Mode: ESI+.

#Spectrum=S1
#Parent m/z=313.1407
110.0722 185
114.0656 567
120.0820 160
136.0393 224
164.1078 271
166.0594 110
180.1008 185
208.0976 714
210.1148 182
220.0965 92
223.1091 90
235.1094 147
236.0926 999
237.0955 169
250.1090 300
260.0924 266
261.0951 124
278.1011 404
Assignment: Best ion formula, uncertain: C14H21N2O6+. A better scan would help confirm this. RT 213 s.
Peaks:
- 136.0393 = C7H6NO2+
- 164.1078 = C10H14NO+
- 208.0976 = C11H14NO3+
- 220.0965 = C12H14NO3+ loss of C2H7NO3
- 236.0926 = C12H14NO4+ loss of C2H7NO2
- 260.0924 = C14H14NO4+ loss of 2 H2O + NH3

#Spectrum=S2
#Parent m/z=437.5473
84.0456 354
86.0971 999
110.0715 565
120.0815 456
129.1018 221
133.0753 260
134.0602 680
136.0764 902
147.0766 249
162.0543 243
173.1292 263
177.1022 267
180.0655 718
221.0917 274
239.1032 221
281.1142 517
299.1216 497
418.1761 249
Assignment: Fragments with one fitting formula: 147.0766 C5H11N2O3+, 136.0764 C8H10NO+, 120.0815 C8H10N+, 110.0715 C5H8N3+, 86.0971 C5H12N+. Commonly read as 136.0764 (tyrosine immonium), 120.0815 (phenylalanine immonium), 110.0715 (histidine immonium), though other structures fit. RT 220 s.

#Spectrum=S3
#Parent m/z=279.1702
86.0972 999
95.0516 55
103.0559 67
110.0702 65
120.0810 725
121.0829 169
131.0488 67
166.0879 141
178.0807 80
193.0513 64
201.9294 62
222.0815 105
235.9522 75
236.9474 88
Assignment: Tentatively Phenylalanylisoleucine, CCC(C)C(NC(=O)C(N)Cc1ccccc1)C(=O)O or a related isomer (C15H22N2O3, [M+H]+). A better scan would help confirm this. RT 221 s.
Peaks:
- 86.0972 = C5H12N+
- 120.0810 = C8H10N+
- 131.0488 = C9H7O+

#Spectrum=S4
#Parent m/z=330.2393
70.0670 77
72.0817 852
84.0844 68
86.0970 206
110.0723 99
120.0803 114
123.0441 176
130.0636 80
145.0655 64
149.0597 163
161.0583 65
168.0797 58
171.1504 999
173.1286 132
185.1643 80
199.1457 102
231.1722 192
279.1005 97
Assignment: Ion C16H32N3O4+, likely [M+H]+ of C16H31N3O4; structure open. A better scan would help confirm this. RT 222 s.
Peaks:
- 72.0817 = C4H10N+
- 86.0970 = C5H12N+
- 110.0723 = C5H8N3+
- 120.0803 = C8H10N+
- 123.0441 = C7H7O2+
- 145.0655 = C10H9O+
- 149.0597 = C9H9O2+
- 173.1286 = C8H17N2O2+
- 185.1643 = C10H21N2O+

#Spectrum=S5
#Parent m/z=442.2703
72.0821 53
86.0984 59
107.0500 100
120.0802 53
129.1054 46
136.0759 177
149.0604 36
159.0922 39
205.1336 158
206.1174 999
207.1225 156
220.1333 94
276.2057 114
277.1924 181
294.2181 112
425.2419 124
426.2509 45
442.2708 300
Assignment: Ion C25H36N3O4+, likely [M+H]+ of C25H35N3O4; structure open. Class: Phenols. RT 225 s.
Chance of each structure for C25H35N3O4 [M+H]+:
- NCCCCN(CCCNC(=O)CCc1ccc(O)cc1)C(=O)CCc1ccc(O)cc1 (in silico): 0.11
- O=C(CCc1ccc(O)cc1)NCCCCNCCCNC(=O)CCc1ccc(O)cc1 (in silico): 0.05
- other: 0.84
Peaks:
- 107.0500 = C7H7O+
- 120.0802 = C8H10N+
- 136.0759 = C8H10NO+
- 205.1336 = C12H17N2O+
- 206.1174 = C12H16NO2+
- 220.1333 = C13H18NO2+
- 277.1924 = C16H25N2O2+
- 294.2181 = C16H28N3O2+
- 442.2708 = C25H36N3O4+ precursor

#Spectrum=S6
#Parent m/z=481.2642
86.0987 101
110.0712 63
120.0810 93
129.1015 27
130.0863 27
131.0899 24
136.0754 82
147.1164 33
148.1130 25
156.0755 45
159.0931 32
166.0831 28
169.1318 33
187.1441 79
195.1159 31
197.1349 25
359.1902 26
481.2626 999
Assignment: Ion C21H38N4NaO7+, likely [M+Na]+ of C21H38N4O7; structure open. Another ion of the same compound would help confirm this. RT 227 s.
Peaks:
- 110.0712 = C5H8N3+
- 120.0810 = C8H10N+
- 129.1015 = C6H13N2O+
- 130.0863 = C6H12NO2+
- 136.0754 = C8H10NO+
- 147.1164 = C11H15+
- 148.1130 = C10H14N+
- 169.1318 = C7H18N2NaO+
- 187.1441 = C9H19N2O2+
- 359.1902 = C13H28N4NaO6+
- 481.2626 = C21H38N4NaO7+ precursor

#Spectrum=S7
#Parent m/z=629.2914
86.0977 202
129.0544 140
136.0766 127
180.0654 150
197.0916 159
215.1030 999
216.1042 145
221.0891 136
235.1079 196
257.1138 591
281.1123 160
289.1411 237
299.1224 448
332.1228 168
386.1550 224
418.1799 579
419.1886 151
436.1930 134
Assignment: Fragments with one fitting formula: 129.0544 C6H9O3+. RT 228 s.

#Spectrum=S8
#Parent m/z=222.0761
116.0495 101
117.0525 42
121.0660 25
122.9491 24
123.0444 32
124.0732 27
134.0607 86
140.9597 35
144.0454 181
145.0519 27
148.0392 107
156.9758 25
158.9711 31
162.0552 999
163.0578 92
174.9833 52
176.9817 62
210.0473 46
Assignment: Ion C11H12NO4+, likely [M+H]+ of C11H11NO4; structure open. Class: Indoles and derivatives. A better scan would help confirm this. RT 232 s.
Chance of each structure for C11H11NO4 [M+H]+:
- 3,5-dihydroxy-3-(2-oxopropyl)-1H-indol-2-one, CC(=O)CC1(O)C(=O)Nc2ccc(O)cc21: 0.19
- Methyl 5-hydroxyoxindole-3-acetate, COC(=O)CC1C(=O)Nc2ccc(O)cc21: 0.14
- (7-hydroxy-2-oxo-3,4-dihydro-1H-quinolin-3-yl) acetate, CC(=O)OC1Cc2ccc(O)cc2NC1=O: 0.03
- other: 0.64
Peaks:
- 116.0495 = C8H6N+
- 134.0607 = C8H8NO+ loss of C3H4O3
- 144.0454 = C9H6NO+ loss of C2H6O3
- 148.0392 = C8H6NO2+ loss of C3H6O2
- 162.0552 = C9H8NO2+ loss of C2H4O2

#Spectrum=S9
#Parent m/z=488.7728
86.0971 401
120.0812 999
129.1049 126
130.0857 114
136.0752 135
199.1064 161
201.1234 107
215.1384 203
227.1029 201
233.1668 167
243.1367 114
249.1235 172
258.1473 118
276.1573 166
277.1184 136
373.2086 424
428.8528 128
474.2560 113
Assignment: Fragments with one fitting formula: 120.0812 C8H10N+, 86.0971 C5H12N+. Commonly read as 120.0812 (phenylalanine immonium), 86.0971 (leucine or isoleucine immonium), though other structures fit. RT 235 s.

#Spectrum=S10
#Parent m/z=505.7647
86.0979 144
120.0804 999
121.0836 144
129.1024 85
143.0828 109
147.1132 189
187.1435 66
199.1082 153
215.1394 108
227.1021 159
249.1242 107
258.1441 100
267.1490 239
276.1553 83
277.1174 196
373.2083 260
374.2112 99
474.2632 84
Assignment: Fragments with one fitting formula: 147.1132 C6H15N2O2+, 129.1024 C6H13N2O+, 120.0804 C8H10N+. Commonly read as 120.0804 (phenylalanine immonium), though other structures fit. RT 238 s.

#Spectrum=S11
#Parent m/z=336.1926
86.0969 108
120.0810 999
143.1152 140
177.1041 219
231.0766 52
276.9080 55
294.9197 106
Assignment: Tentatively Gly-Leu-Phe, CC(C)CC(NC(=O)CN)C(=O)NC(Cc1ccccc1)C(=O)O or a related isomer (C17H25N3O4, [M+H]+). A better scan would help confirm this. RT 239 s.
Chance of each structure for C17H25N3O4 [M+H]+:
- Gly-Leu-Phe, CC(C)CC(NC(=O)CN)C(=O)NC(Cc1ccccc1)C(=O)O: 0.16
- Leu-Gly-Phe, CC(C)CC(N)C(=O)NCC(=O)NC(Cc1ccccc1)C(=O)O: 0.05
- Gly-Ile-Phe, CCC(C)C(NC(=O)CN)C(=O)NC(Cc1ccccc1)C(=O)O: 0.04
- Gly-Phe-Leu, CC(C)CC(NC(=O)C(Cc1ccccc1)NC(=O)CN)C(=O)O: 0.03
- other: 0.72
Peaks:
- 86.0969 = C5H12N+
- 120.0810 = C8H10N+

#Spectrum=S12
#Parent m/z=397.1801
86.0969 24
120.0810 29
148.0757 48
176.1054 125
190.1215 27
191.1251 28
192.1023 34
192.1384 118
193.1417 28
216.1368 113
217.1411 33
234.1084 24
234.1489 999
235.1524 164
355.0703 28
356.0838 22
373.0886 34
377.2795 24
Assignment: Best ion formula, uncertain: C19H29N2O5S+. Class: Carboxylic acids and derivatives. RT 256 s.
Peaks:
- 148.0757 = C9H10NO+
- 192.1384 = C12H18NO+
- 234.1489 = C14H20NO2+

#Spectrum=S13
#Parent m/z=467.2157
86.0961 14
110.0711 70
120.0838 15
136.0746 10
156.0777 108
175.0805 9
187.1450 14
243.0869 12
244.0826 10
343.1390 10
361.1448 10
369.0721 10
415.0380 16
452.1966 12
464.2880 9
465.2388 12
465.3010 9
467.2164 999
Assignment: Tentatively JBIR-94, COc1cc(CCC(=O)NCCCCNC(=O)CCc2ccc(O)c(OC)c2)ccc1O (C24H32N2O6, [M+Na]+). Class: Phenols. Another ion of the same compound would help confirm this. RT 258 s.
Peaks:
- 86.0961 = C5H12N+
- 156.0777 = C9H11NNa+
- 243.0869 = C11H15O6+
- 244.0826 = C10H14NO6+
- 361.1448 = C23H21O4+
- 467.2164 = C24H32N2NaO6+ precursor

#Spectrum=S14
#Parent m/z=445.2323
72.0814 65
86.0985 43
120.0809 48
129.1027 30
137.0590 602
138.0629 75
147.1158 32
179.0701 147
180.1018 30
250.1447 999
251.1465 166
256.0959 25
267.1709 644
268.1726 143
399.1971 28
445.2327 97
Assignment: Tentatively JBIR-94, COc1cc(CCC(=O)NCCCCNC(=O)CCc2ccc(O)c(OC)c2)ccc1O (C24H32N2O6, [M+H]+). Class: Phenols. RT 259 s.
Chance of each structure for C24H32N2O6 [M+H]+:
- JBIR-94, COc1cc(CCC(=O)NCCCCNC(=O)CCc2ccc(O)c(OC)c2)ccc1O: 0.66
- other: 0.34
Peaks:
- 72.0814 = C4H10N+
- 120.0809 = C8H10N+
- 137.0590 = C8H9O2+
- 179.0701 = C10H11O3+
- 250.1447 = C14H20NO3+
- 267.1709 = C14H23N2O3+
- 445.2327 = C24H33N2O6+ precursor

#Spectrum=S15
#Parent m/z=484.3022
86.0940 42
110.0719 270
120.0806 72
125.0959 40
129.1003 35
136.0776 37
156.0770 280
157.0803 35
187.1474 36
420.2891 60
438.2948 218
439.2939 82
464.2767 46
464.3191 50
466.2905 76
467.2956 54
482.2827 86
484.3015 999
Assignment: Fragments with one fitting formula: 156.0770 C6H10N3O2+, 125.0959 C8H13O+, 120.0806 C8H10N+. Commonly read as 120.0806 (phenylalanine immonium), though other structures fit. RT 263 s.

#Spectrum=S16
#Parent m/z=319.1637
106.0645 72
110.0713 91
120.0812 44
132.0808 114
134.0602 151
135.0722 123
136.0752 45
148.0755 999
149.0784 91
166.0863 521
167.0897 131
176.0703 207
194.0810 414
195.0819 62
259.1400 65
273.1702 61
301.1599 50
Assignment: Ion C17H23N2O4+, likely [M+H]+ of C17H22N2O4; structure open. RT 264 s.
Peaks:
- 106.0645 = C7H8N+
- 120.0812 = C8H10N+
- 132.0808 = C9H10N+
- 134.0602 = C8H8NO+
- 148.0755 = C9H10NO+
- 166.0863 = C9H12NO2+
- 176.0703 = C10H10NO2+
- 194.0810 = C10H12NO3+

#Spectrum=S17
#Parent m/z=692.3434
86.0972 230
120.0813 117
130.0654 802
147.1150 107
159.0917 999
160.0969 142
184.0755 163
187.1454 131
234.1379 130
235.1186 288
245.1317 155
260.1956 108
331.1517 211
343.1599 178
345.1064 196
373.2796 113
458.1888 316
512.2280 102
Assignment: Fragments with one fitting formula: 159.0917 C10H11N2+, 130.0654 C9H8N+, 120.0813 C8H10N+. Commonly read as 159.0917 (tryptophan immonium), 130.0654 (indole methylene), though other structures fit. RT 266 s.

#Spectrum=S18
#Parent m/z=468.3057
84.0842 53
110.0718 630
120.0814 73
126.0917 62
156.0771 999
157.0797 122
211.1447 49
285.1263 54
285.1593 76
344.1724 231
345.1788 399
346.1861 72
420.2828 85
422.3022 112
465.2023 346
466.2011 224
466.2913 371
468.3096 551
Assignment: Ion C24H42N3O6+, likely [M+H]+ of C24H41N3O6; structure open. A better scan would help confirm this. RT 269 s.
Chance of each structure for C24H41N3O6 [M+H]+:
- CCCCCCCCC1OOC(CCCCCCCC(=O)NC(Cc2cnc[nH]2)C(=O)O)O1 (in silico): 0.11
- other: 0.89
Peaks:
- 110.0718 = C5H8N3+
- 120.0814 = C8H10N+
- 126.0917 = C7H12NO+
- 156.0771 = C6H10N3O2+
- 211.1447 = C11H19N2O2+
- 422.3022 = C23H40N3O4+ loss of CH2O2
- 468.3096 = C24H42N3O6+ precursor

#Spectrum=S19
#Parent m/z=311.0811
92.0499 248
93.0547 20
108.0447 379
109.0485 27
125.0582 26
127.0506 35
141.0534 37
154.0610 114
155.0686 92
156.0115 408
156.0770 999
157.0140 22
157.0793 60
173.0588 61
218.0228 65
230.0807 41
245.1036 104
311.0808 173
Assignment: Likely Sulfadimethoxine, COc1cc(NS(=O)(=O)c2ccc(N)cc2)nc(OC)n1 (C12H14N4O4S, [M+H]+). Class: Benzene and substituted derivatives. RT 272 s.
Chance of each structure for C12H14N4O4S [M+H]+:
- Sulfadimethoxine, COc1cc(NS(=O)(=O)c2ccc(N)cc2)nc(OC)n1: 0.79
- sulphamoprine, COc1cc(OC)nc(NS(=O)(=O)c2ccc(N)cc2)n1: 0.09
- Sulfadoxine, COc1ncnc(NS(=O)(=O)c2ccc(N)cc2)c1OC: 0.05
- other: 0.07
Peaks:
- 92.0499 = C6H6N+
- 108.0447 = C6H6NO+
- 154.0610 = C6H8N3O2+
- 156.0115 = C6H6NO2S+
- 156.0770 = C6H10N3O2+
- 218.0228 = C6H8N3O4S+ loss of C6H7N
- 245.1036 = C12H13N4O2+ loss of H2O2S
- 311.0808 = C12H15N4O4S+ precursor

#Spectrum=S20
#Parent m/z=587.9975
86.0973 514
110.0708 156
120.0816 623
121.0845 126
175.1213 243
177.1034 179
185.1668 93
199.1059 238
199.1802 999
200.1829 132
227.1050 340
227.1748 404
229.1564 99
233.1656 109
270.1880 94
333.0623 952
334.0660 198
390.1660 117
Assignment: Fragments with one fitting formula: 110.0708 C5H8N3+. Commonly read as 110.0708 (histidine immonium), though other structures fit. RT 273 s.

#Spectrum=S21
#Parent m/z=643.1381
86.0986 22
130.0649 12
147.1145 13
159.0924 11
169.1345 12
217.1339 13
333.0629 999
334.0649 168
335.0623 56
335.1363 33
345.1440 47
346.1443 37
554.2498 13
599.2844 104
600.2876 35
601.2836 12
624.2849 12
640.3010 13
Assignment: Best ion formula, uncertain: C24H28N8NaO8S2+. RT 274 s.

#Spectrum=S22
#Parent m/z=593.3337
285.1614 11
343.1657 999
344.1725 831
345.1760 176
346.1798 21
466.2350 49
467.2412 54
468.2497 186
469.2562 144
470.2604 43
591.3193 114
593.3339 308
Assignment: Ion C33H45N4O6+, likely [M+H]+ of C33H44N4O6; structure open. Class: Tetrapyrroles and derivatives. RT 279 s.
Chance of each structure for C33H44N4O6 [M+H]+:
- CCC1=C(C)C(=O)NC1CC1=NC(=Cc2[nH]c(CC3NC(=O)C(CC)C3C)c(C)c2CCC(=O)O)C(CCC(=O)O)=C1C (in silico): 0.12
- CCC=C(C)C(Cc1[nH]c(C=C2N=C(CC3NC(=O)C(C)=C3CC)C(C)=C2CCC(=O)O)c(CCC(=O)O)c1C)NC=O: 0.04
- other: 0.84
Peaks:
- 343.1657 = C19H23N2O4+
- 344.1725 = C19H24N2O4+•
- 466.2350 = C26H32N3O5+
- 468.2497 = C26H34N3O5+
- 469.2562 = C26H35N3O5+•
- 593.3339 = C33H45N4O6+ precursor

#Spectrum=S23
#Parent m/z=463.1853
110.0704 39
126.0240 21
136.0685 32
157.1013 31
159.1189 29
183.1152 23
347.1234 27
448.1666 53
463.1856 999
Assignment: Ion formula C24H28N2NaO6+; adduct and structure open. Another ion of the same compound would help confirm this. RT 279 s.

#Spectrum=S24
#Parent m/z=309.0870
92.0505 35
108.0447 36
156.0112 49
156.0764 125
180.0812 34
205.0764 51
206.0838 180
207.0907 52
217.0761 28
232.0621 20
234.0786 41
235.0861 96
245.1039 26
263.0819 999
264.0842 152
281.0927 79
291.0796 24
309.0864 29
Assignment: Likely Flazin, O=C(O)c1cc2c([nH]c3ccccc32)c(-c2ccc(CO)o2)n1 (C17H12N2O4, [M+H]+). Class: Harmala alkaloids. RT 281 s.
Chance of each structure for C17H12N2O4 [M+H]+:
- Flazin, O=C(O)c1cc2c([nH]c3ccccc32)c(-c2ccc(CO)o2)n1: 0.80
- other: 0.20
Peaks:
- 205.0764 = C14H9N2+
- 206.0838 = C14H10N2+•
- 235.0861 = C15H11N2O+ loss of C2H2O3
- 263.0819 = C16H11N2O2+ loss of CH2O2
- 281.0927 = C16H13N2O3+ loss of CO
- 309.0864 = C17H13N2O4+ precursor

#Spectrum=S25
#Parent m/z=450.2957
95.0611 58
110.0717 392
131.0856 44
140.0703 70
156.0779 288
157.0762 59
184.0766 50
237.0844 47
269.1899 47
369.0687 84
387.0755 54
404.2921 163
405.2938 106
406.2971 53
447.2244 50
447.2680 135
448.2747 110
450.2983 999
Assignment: Ion C24H40N3O5+, likely [M+H]+ of C24H39N3O5; structure open. Class: Carboxylic acids and derivatives. RT 286 s.
Peaks:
- 95.0611 = C5H7N2+
- 110.0717 = C5H8N3+
- 131.0856 = C10H11+
- 140.0703 = C7H10NO2+
- 157.0762 = C10H9N2+
- 184.0766 = C12H10NO+
- 269.1899 = C19H25O+
- 404.2921 = C23H38N3O3+ loss of CH2O2
- 450.2983 = C24H40N3O5+ precursor

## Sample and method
Organism or sample type: Mus musculus
Mass spectrometer: maXis
Preparation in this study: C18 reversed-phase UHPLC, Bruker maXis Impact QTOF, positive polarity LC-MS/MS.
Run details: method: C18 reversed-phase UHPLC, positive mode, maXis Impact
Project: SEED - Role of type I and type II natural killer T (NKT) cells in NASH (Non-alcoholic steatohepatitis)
